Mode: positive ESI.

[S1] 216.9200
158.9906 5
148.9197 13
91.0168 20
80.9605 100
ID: Likely inorganic or metal-containing ion. A better scan would help confirm this. It comes off at 1.7 min.

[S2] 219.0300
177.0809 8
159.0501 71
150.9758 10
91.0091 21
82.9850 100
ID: Likely inorganic or metal-containing ion. A better scan would help confirm this. It comes off at 1.8 min.

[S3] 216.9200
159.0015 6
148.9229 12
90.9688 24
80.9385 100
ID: Likely inorganic or metal-containing ion. It comes off at 1.8 min.

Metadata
MS platform: LTQ Orbitrap Velos (Thermo Scientific)
Run type: pooled QC
Dataset: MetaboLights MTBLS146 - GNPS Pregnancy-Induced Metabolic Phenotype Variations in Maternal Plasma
